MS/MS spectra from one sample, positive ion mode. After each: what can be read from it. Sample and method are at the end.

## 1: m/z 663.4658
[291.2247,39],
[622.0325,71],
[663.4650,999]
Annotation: Composition C33H68NaO11+; not identified further. Another ion of the same compound would help confirm this. RT 486 s.

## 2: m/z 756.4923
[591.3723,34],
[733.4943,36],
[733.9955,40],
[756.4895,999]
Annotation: Ion formula probably C40H70NO12+. This scan alone may not settle the call. RT 616 s.

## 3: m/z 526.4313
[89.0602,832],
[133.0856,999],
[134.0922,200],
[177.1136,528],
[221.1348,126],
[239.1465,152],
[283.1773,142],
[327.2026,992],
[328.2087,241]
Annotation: Composition C27H60NO8+; not identified further. This scan alone may not settle the call. (p = 0.95). RT 488 s.

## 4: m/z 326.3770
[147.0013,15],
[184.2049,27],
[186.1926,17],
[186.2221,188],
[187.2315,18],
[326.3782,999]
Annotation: Tentatively Didecyl-dimethylammonium, CCCCCCCCCC[N+](C)(C)CCCCCCCCCC or a related isomer (C22H48N, [M]+). Class: Organonitrogen compounds. (p = 0.58). RT 473 s.
Peaks:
  184.2049 C12H26N+ loss of C10H22
  186.2221 C12H28N+ loss of C10H20
  326.3782 C22H48N+ precursor
Structure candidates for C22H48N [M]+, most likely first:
  58% Didecyl-dimethylammonium, CCCCCCCCCC[N+](C)(C)CCCCCCCCCC
  42% not listed

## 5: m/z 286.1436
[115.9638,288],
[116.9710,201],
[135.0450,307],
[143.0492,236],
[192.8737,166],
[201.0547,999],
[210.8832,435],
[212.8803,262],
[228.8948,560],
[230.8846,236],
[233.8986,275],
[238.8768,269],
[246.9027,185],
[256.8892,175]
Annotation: Composition C17H20NO3+; not identified further. This scan alone may not settle the call. Much of the strong signal is not assigned to this ion. RT 662 s.

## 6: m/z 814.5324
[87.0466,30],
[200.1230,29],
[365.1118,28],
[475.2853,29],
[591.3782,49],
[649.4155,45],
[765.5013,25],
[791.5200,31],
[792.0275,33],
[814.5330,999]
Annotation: Ion formula probably C45H78NNaO8P+. Another ion of the same compound would help confirm this. RT 638 s.

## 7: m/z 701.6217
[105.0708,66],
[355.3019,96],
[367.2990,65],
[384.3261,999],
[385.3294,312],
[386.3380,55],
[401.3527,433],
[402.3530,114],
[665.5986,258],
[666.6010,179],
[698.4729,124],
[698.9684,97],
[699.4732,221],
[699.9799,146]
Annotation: Ion formula probably C44H81N2O4+. (p = 0.67). RT 576 s.
Peaks:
  367.2990 C26H39O+
  384.3261 C26H42NO+
  401.3527 C26H45N2O+
  665.5986 C44H77N2O2+ loss of 2 H2O
Structure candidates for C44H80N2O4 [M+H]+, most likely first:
  28% CCCCCCC(O)CCCCCCCCCCC(=O)NCc1cccc(CNC(=O)CCCCCCCCCCC(O)CCCCCC)c1
  17% CCCCCCC(O)CCCCCCCCCCC(=O)NCc1ccc(CNC(=O)CCCCCCCCCCC(O)CCCCCC)cc1
  3% CCCCCCCC(O)CCCCCCCCCC(=O)NCc1cccc(CNC(=O)CCCCCCCCCC(O)CCCCCCC)c1
  52% not listed

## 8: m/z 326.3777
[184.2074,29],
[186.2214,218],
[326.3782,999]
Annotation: Tentatively Didecyl-dimethylammonium, CCCCCCCCCC[N+](C)(C)CCCCCCCCCC or a related isomer (C22H48N, [M]+). Class: Organonitrogen compounds. This scan alone may not settle the call. (p = 0.52). RT 474 s.
Peaks:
  186.2214 C12H28N+ loss of C10H20
  326.3782 C22H48N+ precursor
Structure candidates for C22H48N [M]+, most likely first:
  52% Didecyl-dimethylammonium, CCCCCCCCCC[N+](C)(C)CCCCCCCCCC
  48% not listed

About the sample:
Source given for the study: food metagenome
Instrument: maXis
Material: food
Method: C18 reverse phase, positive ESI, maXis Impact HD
Extract: ethanol-water
Study: GFOP - Food - Plate1-26;28
